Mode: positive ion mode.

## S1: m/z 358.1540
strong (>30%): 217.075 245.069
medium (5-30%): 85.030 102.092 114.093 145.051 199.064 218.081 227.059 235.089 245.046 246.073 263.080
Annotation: Fragments with one fitting formula: 145.051 C7H5N4+, 102.092 C5H12NO+. RT = 1.1 min

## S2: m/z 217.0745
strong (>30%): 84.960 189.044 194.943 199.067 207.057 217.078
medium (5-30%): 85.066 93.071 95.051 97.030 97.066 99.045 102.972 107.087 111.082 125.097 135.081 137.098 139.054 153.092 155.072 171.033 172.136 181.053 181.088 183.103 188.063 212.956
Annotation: Neutral losses: C2H4 to 189.044. Fragments with one fitting formula: 85.066 C5H9O+. RT = 1.0 min

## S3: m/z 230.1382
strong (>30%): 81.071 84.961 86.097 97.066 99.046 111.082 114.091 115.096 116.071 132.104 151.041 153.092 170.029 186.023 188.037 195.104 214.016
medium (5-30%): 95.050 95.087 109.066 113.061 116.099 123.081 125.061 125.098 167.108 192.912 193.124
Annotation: Ion formula probably C11H20NO4+. RT = 1.1 min

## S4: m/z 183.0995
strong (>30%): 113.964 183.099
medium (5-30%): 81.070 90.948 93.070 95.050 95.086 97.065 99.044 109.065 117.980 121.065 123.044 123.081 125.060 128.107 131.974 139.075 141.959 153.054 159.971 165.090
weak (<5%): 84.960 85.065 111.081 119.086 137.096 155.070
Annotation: Neutral losses: H2O to 165.090. Fragments with one fitting formula: 125.060 C7H9O2+, 123.044 C7H7O2+, 111.081 C7H11O+, 109.065 C7H9O+, 85.065 C5H9O+. RT = 1.1 min

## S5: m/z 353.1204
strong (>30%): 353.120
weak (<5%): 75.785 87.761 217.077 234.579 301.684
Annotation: Ion formula probably C15H22NaO8+. A better scan would help confirm this. RT = 1.0 min

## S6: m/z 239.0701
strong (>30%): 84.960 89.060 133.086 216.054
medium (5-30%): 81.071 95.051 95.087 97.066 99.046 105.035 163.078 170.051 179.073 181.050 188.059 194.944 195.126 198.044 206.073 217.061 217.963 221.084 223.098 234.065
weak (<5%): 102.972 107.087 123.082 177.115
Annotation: Likely calcium adduct ion: CaC9H15N2O3+. Estimated probability 0.63. RT = 1.1 min

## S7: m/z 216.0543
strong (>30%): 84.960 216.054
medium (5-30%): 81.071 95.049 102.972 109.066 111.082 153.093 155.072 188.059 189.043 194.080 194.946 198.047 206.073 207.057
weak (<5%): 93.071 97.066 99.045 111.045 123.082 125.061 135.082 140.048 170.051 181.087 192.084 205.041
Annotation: Neutral losses: HCN to 189.043, CO to 188.059. Fragments with one fitting formula: 95.049 C6H7O+. RT = 1.1 min

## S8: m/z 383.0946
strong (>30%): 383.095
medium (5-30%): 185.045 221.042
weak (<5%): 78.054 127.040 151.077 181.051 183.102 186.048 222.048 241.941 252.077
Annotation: [M+Na]+ of C15H20O10; probably COc1cc(C(=O)OC2OC(CO)C(O)C(O)C2O)cc(O)c1OC or a near isomer. Estimated probability 0.86. RT = 1.0 min.
Possible structures for C15H20O10 [M+Na]+ (probability): Benzoic acid + 1O, 2MeO, O-Hex, COc1cc(C(=O)OC2OC(CO)C(O)C(O)C2O)cc(OC)c1O 11%; Glucosyringic acid, COc1cc(C(=O)O)cc(OC)c1OC1OC(CO)C(O)C(O)C1O 10%; COc1cc(C(=O)OC2OC(CO)C(O)C(O)C2O)cc(O)c1OC 5%; something else 74%
Peak assignments: 183.102 = C10H15O3+ (C5H5NaO7 lost); 185.045 = C8H9O5+ (C7H11NaO5 lost); 221.042 = C9H10NaO5+ (C6H10O5 lost); 383.095 = C15H20NaO10+ (precursor)

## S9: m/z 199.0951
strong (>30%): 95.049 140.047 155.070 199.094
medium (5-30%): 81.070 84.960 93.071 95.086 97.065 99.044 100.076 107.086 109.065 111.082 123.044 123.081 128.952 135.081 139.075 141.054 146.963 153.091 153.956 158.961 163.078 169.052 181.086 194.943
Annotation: Neutral losses: H2O to 181.086, CH2O2 to 153.091, C2H4O2 to 139.075. Fragments with one fitting formula: 123.044 C7H7O2+, 109.065 C7H9O+, 107.086 C8H11+, 99.044 C5H7O2+, 97.065 C6H9O+, 95.086 C7H11+, 95.049 C6H7O+, 81.070 C6H9+. RT = 1.2 min

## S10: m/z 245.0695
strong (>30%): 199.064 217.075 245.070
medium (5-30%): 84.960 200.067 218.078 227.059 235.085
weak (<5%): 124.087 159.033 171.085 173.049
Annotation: Reads as metal adduct ion. Estimated probability 0.85. RT = 1.0 min

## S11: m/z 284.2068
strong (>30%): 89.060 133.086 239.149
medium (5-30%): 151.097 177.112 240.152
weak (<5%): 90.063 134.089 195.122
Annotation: Tentatively 3,6,9,12,15-Pentaoxaheptadecan-1-ol, CCOCCOCCOCCOCCOCCO (C12H26O6, [M+NH4]+). Likely class: Organooxygen compounds. Estimated probability 0.55. RT = 1.0 min.
Possible structures for C12H26O6 [M+NH4]+ (probability): 3,6,9,12,15-Pentaoxaheptadecan-1-ol, CCOCCOCCOCCOCCOCCO 55%; something else 45%
Peak assignments: 89.060 = C4H9O2+ (C8H21NO4 lost); 133.086 = C6H13O3+ (C6H17NO3 lost); 151.097 = C6H15O4+ (C6H15NO2 lost); 239.149 = C10H23O6+ (C2H7N lost)

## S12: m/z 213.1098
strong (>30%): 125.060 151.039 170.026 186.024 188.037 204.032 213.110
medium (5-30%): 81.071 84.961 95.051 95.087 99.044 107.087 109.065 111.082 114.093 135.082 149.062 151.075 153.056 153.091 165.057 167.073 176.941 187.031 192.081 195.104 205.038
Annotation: Ion formula probably C9H18NaO4+. Some main peaks are unassigned, so the spectrum may be mixed. RT = 1.1 min

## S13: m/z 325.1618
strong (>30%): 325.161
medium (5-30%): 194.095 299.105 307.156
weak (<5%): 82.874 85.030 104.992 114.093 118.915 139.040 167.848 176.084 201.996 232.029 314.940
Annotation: Ion formula probably C15H26NaO6+. A better scan would help confirm this. RT = 1.1 min

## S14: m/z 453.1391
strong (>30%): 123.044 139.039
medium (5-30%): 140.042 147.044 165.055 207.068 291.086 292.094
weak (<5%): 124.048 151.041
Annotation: Tentatively Catechin 7-O-glucopyranoside, OCC1OC(Oc2cc(O)c3c(c2)OC(c2ccc(O)c(O)c2)C(O)C3)C(O)C(O)C1O or a related isomer (C21H24O11, [M+H]+). Estimated probability 0.50. RT = 1.0 min.
Possible structures for C21H24O11 [M+H]+ (probability): Catechin 7-O-glucopyranoside, OCC1OC(Oc2cc(O)c3c(c2)OC(c2ccc(O)c(O)c2)C(O)C3)C(O)C(O)C1O 50%; Catechin-5-O-glucoside, OCC1OC(Oc2cc(O)cc3c2CC(O)C(c2ccc(O)c(O)c2)O3)C(O)C(O)C1O 17%; Catechin 4'-O-glucopyranoside, OCC1OC(Oc2ccc(C3Oc4cc(O)cc(O)c4CC3O)cc2O)C(O)C(O)C1O 7%; Catechin 3'-glucoside, OCC1OC(Oc2cc(C3Oc4cc(O)cc(O)c4CC3O)ccc2O)C(O)C(O)C1O 5%; something else 21%
Peak assignments: 123.044 = C7H7O2+; 139.039 = C7H7O3+; 147.044 = C9H7O2+; 165.055 = C9H9O3+

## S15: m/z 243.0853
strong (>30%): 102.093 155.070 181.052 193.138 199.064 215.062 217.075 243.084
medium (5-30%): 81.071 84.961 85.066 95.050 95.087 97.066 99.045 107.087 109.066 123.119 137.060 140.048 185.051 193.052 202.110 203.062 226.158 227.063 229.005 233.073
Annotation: Fragments with one fitting formula: 155.070 C8H11O3+, 137.060 C8H9O2+. RT = 1.1 min

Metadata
Listed for the study as a whole: Homo sapiens, environmental samples
Instrument: Orbitrap (Q-Exactive)
Preparation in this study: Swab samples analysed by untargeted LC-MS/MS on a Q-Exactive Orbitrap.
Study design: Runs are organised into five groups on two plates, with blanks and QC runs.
Material: swab
Repository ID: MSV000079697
